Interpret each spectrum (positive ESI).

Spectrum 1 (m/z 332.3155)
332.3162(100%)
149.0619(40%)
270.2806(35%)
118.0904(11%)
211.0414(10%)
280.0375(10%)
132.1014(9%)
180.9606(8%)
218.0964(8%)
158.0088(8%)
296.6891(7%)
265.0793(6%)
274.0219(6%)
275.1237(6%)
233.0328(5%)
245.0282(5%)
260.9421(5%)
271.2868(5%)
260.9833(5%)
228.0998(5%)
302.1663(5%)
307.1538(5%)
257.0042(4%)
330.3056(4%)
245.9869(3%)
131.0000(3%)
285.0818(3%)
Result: Ion formula C19H42NO3+; adduct and structure open. This scan alone may not settle the call. Observed at 426 s.

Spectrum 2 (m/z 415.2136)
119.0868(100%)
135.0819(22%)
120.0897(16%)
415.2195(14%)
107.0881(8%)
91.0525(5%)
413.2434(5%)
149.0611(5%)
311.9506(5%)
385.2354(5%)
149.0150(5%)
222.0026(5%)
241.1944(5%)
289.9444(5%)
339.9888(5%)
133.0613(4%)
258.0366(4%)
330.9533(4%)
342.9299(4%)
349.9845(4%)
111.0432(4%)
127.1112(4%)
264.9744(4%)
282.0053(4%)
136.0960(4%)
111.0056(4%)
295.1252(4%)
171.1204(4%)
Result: Ion formula probably C24H31O6+. Observed at 433 s.
Peak formulas, by exact mass: 111.0432: C6H7O2+; 119.0868: C9H11+; 127.1112: C8H15O+; 135.0819: C9H11O+; 149.0611: C9H9O2+; 241.1944: C18H25+

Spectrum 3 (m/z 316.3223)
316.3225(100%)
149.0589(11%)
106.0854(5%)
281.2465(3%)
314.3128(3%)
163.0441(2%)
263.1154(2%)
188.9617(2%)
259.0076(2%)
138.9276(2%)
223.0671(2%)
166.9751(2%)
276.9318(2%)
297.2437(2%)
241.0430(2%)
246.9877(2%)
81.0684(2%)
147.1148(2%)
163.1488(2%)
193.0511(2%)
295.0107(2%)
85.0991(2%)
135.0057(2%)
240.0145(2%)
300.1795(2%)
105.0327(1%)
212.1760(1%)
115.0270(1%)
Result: Ion formula probably C19H42NO2+. This scan alone may not settle the call. Observed at 446 s.

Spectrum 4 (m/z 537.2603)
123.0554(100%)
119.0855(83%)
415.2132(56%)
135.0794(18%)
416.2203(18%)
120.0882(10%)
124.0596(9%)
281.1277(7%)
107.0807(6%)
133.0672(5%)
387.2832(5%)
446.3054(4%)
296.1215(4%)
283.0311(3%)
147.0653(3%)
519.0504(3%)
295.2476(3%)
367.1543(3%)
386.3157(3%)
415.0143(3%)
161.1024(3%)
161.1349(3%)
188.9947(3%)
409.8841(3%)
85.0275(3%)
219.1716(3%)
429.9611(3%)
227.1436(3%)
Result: Low-mass fragments fit 119.0855 C9H11+, 107.0807 C3H11N2O2+. Observed at 436 s.

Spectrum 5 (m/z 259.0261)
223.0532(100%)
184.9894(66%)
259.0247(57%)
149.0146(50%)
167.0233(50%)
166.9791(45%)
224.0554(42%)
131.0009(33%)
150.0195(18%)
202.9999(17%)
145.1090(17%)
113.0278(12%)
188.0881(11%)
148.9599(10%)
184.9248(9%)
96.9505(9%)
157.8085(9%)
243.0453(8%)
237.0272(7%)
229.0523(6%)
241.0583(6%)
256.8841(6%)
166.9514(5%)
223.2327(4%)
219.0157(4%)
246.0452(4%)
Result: Reads as metal adduct ion. Observed at 451 s.

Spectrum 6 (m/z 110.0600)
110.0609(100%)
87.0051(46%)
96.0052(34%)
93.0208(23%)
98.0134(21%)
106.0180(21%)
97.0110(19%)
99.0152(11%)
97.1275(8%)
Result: Ion formula probably C6H8NO+. This scan alone may not settle the call. Much of the strong signal is not assigned to this ion. Observed at 441 s.

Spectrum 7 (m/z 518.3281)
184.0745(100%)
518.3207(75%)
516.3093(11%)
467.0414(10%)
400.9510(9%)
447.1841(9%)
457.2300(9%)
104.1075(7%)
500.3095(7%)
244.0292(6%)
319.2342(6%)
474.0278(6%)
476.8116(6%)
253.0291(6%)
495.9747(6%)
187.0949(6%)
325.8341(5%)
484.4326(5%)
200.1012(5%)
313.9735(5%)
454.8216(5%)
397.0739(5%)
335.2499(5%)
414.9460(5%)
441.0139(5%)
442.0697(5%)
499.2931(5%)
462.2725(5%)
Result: Probably LPC 18:3, C26H48NO7P, as [M+H]+. This scan alone may not settle the call. Observed at 454 s.
Peak formulas, by exact mass: 104.1075: C5H14NO+; 184.0745: C5H15NO4P+; 518.3207: C26H49NO7P+ (precursor)

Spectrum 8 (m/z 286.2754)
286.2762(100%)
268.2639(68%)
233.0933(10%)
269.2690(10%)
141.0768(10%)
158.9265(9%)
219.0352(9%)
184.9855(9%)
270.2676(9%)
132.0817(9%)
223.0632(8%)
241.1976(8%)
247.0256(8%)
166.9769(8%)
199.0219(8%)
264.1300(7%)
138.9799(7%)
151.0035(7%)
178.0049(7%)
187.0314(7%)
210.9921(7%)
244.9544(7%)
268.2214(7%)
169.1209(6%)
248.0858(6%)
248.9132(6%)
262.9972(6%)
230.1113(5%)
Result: C17H36NO2+; most likely C17H35NO2 as [M+H]+. No structure assigned. Observed at 431 s.

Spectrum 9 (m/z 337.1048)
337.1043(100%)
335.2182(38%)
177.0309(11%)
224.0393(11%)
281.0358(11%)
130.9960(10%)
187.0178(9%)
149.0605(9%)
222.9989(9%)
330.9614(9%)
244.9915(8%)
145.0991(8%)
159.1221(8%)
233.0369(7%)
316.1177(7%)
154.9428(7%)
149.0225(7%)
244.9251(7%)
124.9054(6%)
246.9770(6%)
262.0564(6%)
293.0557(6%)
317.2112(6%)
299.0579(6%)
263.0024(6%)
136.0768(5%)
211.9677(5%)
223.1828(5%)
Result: Ion formula probably C18H18NaO5+. Observed at 442 s.

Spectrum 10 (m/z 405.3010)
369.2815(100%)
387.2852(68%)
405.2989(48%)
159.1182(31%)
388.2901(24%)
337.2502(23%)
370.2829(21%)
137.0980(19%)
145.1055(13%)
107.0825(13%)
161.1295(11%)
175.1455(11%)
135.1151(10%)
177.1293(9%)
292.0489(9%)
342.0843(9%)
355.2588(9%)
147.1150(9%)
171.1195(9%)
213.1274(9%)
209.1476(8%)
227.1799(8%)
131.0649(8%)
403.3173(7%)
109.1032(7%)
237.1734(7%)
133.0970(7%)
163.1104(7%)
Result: C25H41O4+; most likely C25H40O4 as [M+H]+. No structure assigned. Observed at 438 s.

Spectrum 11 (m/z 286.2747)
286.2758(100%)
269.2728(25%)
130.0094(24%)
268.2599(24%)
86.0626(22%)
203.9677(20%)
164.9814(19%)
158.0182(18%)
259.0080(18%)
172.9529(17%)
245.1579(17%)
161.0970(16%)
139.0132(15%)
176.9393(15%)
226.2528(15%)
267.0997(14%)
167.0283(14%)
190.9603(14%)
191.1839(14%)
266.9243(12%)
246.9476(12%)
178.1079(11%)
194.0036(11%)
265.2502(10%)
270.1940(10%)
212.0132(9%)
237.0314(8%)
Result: Ion formula C17H36NO2+; adduct and structure open. Much of the strong signal is not assigned to this ion. Observed at 432 s.

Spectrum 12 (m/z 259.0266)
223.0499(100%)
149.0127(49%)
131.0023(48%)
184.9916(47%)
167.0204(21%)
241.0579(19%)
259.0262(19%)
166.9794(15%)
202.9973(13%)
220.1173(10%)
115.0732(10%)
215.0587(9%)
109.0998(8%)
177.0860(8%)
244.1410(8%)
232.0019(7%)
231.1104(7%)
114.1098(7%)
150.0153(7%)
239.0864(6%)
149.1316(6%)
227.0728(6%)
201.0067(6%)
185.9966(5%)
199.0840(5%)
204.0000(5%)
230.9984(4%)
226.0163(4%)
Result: Reads as metal adduct ion. Observed at 453 s.

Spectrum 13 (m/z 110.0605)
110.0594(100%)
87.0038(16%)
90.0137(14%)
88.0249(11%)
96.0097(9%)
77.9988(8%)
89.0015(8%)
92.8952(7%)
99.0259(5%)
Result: Ion formula C6H8NO+; adduct and structure open. This scan alone may not settle the call. Observed at 427 s.

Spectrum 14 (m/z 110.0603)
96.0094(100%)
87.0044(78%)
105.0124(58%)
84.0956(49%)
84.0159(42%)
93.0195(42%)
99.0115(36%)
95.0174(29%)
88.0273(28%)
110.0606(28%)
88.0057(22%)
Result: Ion formula probably C6H8NO+. This scan alone may not settle the call. Much of the strong signal is not assigned to this ion. Observed at 450 s.

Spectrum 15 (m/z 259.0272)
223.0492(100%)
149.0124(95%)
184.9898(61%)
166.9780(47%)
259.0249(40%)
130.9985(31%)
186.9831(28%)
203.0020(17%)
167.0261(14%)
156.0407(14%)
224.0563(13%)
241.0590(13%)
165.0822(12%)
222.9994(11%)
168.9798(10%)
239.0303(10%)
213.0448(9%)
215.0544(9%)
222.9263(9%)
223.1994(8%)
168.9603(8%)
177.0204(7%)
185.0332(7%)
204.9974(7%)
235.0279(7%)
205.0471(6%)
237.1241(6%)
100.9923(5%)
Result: Reads as metal adduct ion. Observed at 452 s.

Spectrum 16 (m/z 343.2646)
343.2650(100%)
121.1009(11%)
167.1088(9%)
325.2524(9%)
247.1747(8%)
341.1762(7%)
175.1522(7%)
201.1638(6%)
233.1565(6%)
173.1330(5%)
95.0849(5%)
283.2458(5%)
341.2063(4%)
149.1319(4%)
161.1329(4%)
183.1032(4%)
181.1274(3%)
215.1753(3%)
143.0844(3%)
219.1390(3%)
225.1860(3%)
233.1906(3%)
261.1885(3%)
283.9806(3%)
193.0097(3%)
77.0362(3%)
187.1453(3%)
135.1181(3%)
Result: Ion formula C23H35O2+; adduct and structure open. Observed at 424 s.

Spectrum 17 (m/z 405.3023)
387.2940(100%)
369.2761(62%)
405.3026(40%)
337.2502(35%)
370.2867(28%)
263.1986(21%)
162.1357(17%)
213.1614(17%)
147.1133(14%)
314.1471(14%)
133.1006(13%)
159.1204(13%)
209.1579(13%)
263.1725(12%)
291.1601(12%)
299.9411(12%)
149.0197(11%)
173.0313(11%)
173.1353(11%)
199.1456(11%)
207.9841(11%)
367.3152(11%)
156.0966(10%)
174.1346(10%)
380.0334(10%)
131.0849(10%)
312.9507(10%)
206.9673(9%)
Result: Ion formula C25H41O4+; adduct and structure open. This scan alone may not settle the call. Observed at 439 s.

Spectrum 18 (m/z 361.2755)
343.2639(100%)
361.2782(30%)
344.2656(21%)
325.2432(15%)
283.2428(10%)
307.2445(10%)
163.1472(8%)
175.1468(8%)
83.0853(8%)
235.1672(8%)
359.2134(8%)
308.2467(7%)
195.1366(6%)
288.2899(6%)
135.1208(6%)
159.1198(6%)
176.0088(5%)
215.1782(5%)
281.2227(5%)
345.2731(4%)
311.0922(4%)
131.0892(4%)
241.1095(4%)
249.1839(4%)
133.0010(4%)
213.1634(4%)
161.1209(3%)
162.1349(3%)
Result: C23H37O3+; most likely C23H36O3 as [M+H]+. No structure assigned. Observed at 424 s.
Peak formulas, by exact mass: 83.0853: C6H11+; 163.1472: C12H19+; 215.1782: C16H23+; 283.2428: C21H31+ (loss of C2H6O3); 307.2445: C23H31+ (loss of 3 H2O); 343.2639: C23H35O2+ (loss of H2O); 361.2782: C23H37O3+ (precursor)

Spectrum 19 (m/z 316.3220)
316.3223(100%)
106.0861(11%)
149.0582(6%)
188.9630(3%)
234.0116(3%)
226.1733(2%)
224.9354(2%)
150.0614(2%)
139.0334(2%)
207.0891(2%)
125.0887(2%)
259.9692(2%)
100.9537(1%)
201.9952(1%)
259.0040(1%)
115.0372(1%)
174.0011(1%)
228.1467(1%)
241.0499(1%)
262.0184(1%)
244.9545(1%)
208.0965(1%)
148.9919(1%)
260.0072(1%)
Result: Ion formula probably C19H42NO2+. This scan alone may not settle the call. Observed at 449 s.

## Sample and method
Source: Mus musculus
MS platform: Bruker impact HD (Q-TOF)
Preparation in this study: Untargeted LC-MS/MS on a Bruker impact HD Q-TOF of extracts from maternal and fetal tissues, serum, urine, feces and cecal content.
Material: maternal liver
Time: embryonic day 17.5
Title: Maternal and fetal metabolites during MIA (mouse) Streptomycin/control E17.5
Tags: microbiome, fetomaternal, pregnancy, antibiotics
MassIVE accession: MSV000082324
